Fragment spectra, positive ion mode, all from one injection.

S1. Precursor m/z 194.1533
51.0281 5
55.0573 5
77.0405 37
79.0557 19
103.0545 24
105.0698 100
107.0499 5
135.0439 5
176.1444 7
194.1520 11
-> Small ions: 107.0499 C7H7O+, 105.0698 C8H9+. RT 5.5 min.

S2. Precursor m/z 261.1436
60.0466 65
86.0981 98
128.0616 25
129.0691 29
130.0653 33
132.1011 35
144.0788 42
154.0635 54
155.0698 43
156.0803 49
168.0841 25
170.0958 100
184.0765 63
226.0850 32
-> Mass differences fit C5H7NO3 to 132.1011. Small ions: 156.0803 C11H10N+, 130.0653 C9H8N+. Possible markers: 130.0653 (indole methylene). RT 5.6 min.

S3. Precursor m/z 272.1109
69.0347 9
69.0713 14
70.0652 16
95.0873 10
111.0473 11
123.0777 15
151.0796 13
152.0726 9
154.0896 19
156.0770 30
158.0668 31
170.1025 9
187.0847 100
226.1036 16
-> Small ions: 170.1025 C6H12N5O+, 70.0652 C4H8N+, 69.0347 C4H5O+. Possible markers: 70.0652 (proline immonium). RT 5.6 min.

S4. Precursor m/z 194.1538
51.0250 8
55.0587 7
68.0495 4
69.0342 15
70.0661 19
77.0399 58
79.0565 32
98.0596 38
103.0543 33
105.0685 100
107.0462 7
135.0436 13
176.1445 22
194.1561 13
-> Mass differences fit H2O to 176.1445. Small ions: 70.0661 C4H8N+, 69.0342 C4H5O+. Possible markers: 70.0661 (proline immonium). RT 5.5 min.

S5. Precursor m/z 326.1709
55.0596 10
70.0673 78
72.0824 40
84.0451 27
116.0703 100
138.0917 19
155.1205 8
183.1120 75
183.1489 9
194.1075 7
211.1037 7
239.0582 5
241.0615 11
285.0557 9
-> Ion formula probably C15H24N3O5+. A better scan would help confirm this. Estimated probability 0.80. RT 5.6 min.
Assigned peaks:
m/z 84.0451 C4H6NO+
m/z 116.0703 C5H10NO2+
m/z 138.0917 C8H12NO+
m/z 183.1120 C9H15N2O2+
m/z 183.1489 C10H19N2O+

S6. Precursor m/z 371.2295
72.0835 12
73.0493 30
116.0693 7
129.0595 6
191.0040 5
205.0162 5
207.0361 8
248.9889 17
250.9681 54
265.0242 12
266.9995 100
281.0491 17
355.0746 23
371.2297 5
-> Reads as siloxane background ion. Estimated probability 0.95. RT 5.5 min.

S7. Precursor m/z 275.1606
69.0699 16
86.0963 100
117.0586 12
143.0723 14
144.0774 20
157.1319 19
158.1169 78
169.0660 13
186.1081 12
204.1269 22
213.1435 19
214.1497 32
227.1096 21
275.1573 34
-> Small ions: 86.0963 C5H12N+, 69.0699 C5H9+. Possible markers: 86.0963 (leucine or isoleucine immonium). RT 5.6 min.

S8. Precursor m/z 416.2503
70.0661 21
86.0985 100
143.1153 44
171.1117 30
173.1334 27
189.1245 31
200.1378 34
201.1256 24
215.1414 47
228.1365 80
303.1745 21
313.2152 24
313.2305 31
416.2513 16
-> Small ions: 173.1334 C13H17+, 70.0661 C4H8N+. Possible markers: 70.0661 (proline immonium). RT 5.5 min.

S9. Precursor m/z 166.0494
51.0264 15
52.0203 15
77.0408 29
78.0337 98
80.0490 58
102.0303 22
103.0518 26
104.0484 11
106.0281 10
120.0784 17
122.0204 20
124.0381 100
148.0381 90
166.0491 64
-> Ion formula probably C8H8NO3+. This spectrum alone may not be enough to confirm it. RT 5.6 min.

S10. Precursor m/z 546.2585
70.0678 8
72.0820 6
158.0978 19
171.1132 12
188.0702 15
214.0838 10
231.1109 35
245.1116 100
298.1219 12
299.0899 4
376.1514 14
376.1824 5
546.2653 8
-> C23H40N5O8S+; most likely C23H39N5O8S as [M+H]+. No structure assigned. A better scan would help confirm this. Estimated probability 0.93. RT 5.5 min.
Assigned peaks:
m/z 72.0820 C4H10N+
m/z 171.1132 C8H15N2O2+
m/z 188.0702 C11H10NO2+
m/z 376.1824 C14H26N5O7+
m/z 546.2653 C23H40N5O8S+ (precursor)

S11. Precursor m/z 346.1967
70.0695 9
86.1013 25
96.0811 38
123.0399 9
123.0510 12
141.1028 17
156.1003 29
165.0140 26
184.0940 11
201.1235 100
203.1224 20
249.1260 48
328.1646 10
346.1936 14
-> Small ions: 96.0811 C6H10N+. RT 5.5 min.

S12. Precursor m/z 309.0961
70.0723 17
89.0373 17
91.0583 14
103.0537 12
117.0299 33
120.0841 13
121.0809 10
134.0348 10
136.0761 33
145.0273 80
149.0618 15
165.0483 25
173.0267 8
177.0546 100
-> C15H17O7+; most likely C15H16O7 as [M+H]+. No structure assigned. Likely class: Cinnamic acids and derivatives. Estimated probability 0.86. RT 5.6 min.
Possible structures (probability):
7% COc1cc(C=CC(=O)C(CCC(=O)O)C(=O)O)ccc1O as [M+H]+
4% COc1cc(C=CC(=O)OC2C(O)OCC(O)C2O)ccc1O as [M+H-H2O]+
89% something else
Assigned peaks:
m/z 103.0537 C8H7+
m/z 145.0273 C9H5O2+
m/z 177.0546 C10H9O3+

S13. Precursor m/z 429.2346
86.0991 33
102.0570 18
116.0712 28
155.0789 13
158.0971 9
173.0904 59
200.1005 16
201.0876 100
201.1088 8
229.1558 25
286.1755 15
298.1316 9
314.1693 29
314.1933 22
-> Small ions: 158.0971 C11H12N+, 116.0712 C5H10NO2+. RT 5.5 min.

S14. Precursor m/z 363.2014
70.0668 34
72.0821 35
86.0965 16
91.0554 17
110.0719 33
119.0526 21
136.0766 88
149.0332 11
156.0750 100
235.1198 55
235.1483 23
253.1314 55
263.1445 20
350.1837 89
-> Small ions: 136.0766 C8H10NO+, 91.0554 C7H7+, 86.0965 C5H12N+. Possible markers: 136.0766 (tyrosine immonium), 91.0554 (benzyl or tropylium), 86.0965 (leucine or isoleucine immonium). RT 5.6 min.

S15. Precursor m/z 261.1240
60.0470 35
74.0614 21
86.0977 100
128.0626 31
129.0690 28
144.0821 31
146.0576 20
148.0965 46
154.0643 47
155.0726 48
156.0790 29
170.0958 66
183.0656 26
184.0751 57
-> No annotation. RT 5.6 min.

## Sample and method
Source given for the study: vinegar
Instrument: Agilent 5977B,  TripleTOF5600
Run details: material: commercial vinegar
Study: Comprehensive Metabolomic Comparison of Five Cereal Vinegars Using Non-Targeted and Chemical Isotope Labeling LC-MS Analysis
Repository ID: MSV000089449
